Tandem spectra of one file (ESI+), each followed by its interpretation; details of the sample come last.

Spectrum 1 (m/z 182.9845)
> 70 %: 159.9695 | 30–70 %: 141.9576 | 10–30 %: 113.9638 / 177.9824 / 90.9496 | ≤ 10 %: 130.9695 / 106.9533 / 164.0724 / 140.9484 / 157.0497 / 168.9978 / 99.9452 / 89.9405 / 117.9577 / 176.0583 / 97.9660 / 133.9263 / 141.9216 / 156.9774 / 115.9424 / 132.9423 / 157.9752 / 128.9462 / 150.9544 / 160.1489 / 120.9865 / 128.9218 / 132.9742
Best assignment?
Likely inorganic or metal-containing ion. This scan alone may not settle the call. Retention time: 0.6 min.

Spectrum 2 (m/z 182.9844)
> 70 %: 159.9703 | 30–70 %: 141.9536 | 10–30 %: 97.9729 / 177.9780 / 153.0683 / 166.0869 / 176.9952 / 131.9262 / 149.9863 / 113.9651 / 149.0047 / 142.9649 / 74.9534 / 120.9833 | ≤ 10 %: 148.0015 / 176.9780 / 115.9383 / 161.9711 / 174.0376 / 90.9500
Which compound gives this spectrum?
Likely inorganic or metal-containing ion. This scan alone may not settle the call. Retention time: 1.4 min.

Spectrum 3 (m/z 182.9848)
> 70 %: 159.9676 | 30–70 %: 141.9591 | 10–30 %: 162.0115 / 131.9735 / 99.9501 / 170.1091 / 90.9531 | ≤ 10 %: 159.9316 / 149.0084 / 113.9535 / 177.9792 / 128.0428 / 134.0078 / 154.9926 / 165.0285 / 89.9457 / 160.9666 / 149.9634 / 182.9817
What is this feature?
Likely inorganic or metal-containing ion. Retention time: 1.9 min.

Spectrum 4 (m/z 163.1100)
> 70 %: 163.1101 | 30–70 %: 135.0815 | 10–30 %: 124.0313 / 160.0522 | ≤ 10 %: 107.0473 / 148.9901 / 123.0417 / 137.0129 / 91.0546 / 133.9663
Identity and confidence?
The ion is C11H15O+. This scan alone may not settle the call. Retention time: 4.2 min.

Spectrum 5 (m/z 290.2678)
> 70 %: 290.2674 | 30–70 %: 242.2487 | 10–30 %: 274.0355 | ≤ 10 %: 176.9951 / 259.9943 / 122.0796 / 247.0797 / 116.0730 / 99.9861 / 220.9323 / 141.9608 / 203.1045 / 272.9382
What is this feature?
The ion is C16H36NO3+. This scan alone may not settle the call. Retention time: 5.4 min.

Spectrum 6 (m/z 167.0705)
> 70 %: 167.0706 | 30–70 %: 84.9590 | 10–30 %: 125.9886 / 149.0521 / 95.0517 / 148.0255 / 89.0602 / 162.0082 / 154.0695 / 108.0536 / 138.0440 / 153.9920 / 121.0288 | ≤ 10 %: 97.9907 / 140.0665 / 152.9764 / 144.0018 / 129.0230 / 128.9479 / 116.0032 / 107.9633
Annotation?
Best ion formula, uncertain: C9H11O3+. This scan alone may not settle the call. Some main peaks are unassigned, so the spectrum may be mixed. Retention time: 6.0 min.

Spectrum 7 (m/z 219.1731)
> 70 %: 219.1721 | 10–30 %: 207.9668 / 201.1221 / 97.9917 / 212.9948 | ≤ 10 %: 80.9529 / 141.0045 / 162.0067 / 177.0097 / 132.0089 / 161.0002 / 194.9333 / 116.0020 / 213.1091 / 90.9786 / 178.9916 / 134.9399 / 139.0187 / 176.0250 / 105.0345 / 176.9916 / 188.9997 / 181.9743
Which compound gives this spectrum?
Best ion formula, uncertain: C15H23O+. This scan alone may not settle the call. Retention time: 7.6 min.

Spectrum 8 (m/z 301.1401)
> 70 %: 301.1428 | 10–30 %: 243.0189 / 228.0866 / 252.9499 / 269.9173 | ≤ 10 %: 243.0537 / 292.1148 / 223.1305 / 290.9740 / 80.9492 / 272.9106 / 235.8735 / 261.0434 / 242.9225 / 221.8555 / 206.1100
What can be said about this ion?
Best ion formula, uncertain: C16H22NaO4+. This scan alone may not settle the call. Retention time: 7.8 min.

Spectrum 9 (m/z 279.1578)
> 70 %: 149.0233 [C8H5O3+ (C8H18O lost)] | 10–30 %: 223.1058 / 245.9399 / 262.9382 / 164.9174 / 254.1615 / 190.0497 / 261.0546 | ≤ 10 %: 167.0328 [C8H7O4+ (C8H16 lost)] / 206.0837 / 176.0426 / 262.0045 / 205.0876 / 255.0537 / 259.9132 / 194.9801 / 232.8742 / 235.0301 / 249.0464 / 236.9709 / 187.0677
Which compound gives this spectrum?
Likely formula C16H22O4 ([M+H]+, ion C16H23O4+). Likely class: Benzene and substituted derivatives. Retention time: 7.9 min.
Chance of each structure for C16H22O4 [M+H]+: Dibutyl phthalate, CCCCOC(=O)c1ccccc1C(=O)OCCCC, p=22% | 2-O-butan-2-yl 1-O-butyl benzene-1,2-dicarboxylate, CCCCOC(=O)c1ccccc1C(=O)OC(C)CC, p=4% | Diisobutyl phthalate, CC(C)COC(=O)c1ccccc1C(=O)OCC(C)C, p=3% | none of these, p=71%

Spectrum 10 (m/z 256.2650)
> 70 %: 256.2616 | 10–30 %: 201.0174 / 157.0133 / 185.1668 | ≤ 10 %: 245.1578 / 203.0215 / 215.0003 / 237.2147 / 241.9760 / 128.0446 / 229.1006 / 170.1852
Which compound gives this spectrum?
Best ion formula, uncertain: C16H34NO+. This scan alone may not settle the call. Retention time: 9.1 min.

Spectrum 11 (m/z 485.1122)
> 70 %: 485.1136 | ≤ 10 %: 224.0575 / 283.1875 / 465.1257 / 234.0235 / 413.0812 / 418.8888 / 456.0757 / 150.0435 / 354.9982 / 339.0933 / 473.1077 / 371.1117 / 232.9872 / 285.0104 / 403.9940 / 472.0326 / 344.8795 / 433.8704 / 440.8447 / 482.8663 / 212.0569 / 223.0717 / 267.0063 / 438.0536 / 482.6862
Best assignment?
Best ion formula, uncertain: C23H21F3N2NaO3S+. Another ion of the same compound would help confirm this. Retention time: 9.2 min.

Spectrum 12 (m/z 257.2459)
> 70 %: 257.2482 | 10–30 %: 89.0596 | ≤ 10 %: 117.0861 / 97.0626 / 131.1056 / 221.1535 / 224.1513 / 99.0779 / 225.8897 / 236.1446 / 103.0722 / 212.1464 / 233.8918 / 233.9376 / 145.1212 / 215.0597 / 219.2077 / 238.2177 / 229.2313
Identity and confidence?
Best ion formula, uncertain: C16H33O2+. Retention time: 10.1 min.

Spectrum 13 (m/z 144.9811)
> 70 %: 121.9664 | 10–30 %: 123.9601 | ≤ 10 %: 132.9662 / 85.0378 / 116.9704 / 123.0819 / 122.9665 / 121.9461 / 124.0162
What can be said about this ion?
Likely inorganic or metal-containing ion. Retention time: 10.3 min.

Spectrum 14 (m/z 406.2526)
> 70 %: 406.2522 [C30H32N+ precursor] | 10–30 %: 196.1101 [C14H14N+] | ≤ 10 %: 325.8200 / 222.9490 / 246.8364 / 265.1073 / 107.9662 / 389.1215 / 305.0643 / 386.9942 / 133.0840 / 165.0682 [C13H9+] / 180.0805 [C13H10N+]
What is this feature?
[M+H]+ of C30H31N, probably diAMS, CC(C)(c1ccccc1)c1ccc(Nc2ccc(C(C)(C)c3ccccc3)cc2)cc1. This scan alone may not settle the call. Retention time: 10.7 min.
Chance of each structure for C30H31N [M+H]+: diAMS, CC(C)(c1ccccc1)c1ccc(Nc2ccc(C(C)(C)c3ccccc3)cc2)cc1, p=72% | none of these, p=28%

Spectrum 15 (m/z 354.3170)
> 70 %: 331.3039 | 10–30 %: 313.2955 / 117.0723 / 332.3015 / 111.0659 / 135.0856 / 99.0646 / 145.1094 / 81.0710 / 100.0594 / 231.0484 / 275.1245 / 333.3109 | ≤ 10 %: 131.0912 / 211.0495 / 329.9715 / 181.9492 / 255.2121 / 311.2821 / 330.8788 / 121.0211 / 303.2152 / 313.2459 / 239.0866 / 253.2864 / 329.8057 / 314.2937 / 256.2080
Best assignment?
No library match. No confident formula. Retention time: 11.1 min.

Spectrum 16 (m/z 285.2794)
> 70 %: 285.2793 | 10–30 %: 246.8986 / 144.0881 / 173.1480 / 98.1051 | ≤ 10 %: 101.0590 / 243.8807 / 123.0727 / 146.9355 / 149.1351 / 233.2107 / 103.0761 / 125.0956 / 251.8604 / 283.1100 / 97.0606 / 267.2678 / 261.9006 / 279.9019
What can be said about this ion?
Best ion formula, uncertain: C18H37O2+. This scan alone may not settle the call. Retention time: 11.1 min.

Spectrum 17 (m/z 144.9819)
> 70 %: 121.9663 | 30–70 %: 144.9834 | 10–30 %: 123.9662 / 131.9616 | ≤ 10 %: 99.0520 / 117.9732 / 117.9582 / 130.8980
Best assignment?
Likely inorganic or metal-containing ion. Retention time: 11.2 min.

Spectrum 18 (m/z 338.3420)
> 70 %: 338.3424 [C22H44NO+ precursor] | 10–30 %: 321.3154 [C22H41O+ (NH3 lost)] | ≤ 10 %: 303.3018 [C22H39+ (H2O + NH3 lost)] / 95.0859 [C7H11+] / 268.2633 [C17H34NO+ (C5H10 lost)] / 97.1029 / 296.2956 [C19H38NO+ (C3H6 lost)] / 322.3214 / 254.2452 [C16H32NO+ (C6H12 lost)] / 81.0699 [C6H9+] / 101.0746 / 109.1016 [C8H13+] / 163.1547 / 114.0965 / 226.2293 / 254.2808 [C17H36N+ (C5H8O lost)] / 212.1785 / 293.0845 / 137.1337 / 198.1664 / 86.0575 / 125.0853 / 156.1428 / 225.2255 / 139.1030 / 149.1288 / 168.0397 / 190.9025
Annotation?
Probably FA 22:1 amide, C22H43NO, as [M+H]+. Retention time: 11.4 min.

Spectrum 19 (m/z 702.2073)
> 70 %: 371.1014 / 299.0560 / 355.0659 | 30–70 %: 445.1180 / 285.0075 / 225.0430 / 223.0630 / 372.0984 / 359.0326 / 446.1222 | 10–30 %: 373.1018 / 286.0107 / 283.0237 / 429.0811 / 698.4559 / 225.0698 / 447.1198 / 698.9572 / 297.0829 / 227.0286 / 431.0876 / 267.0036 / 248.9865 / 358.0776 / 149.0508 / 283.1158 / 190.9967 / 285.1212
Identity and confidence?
Likely siloxane background ion. Retention time: 12.1 min.

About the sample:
Instrument: maXis 4G
Study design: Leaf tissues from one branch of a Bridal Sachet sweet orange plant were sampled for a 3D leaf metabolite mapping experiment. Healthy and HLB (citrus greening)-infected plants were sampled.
Sample: run type: blank
Project: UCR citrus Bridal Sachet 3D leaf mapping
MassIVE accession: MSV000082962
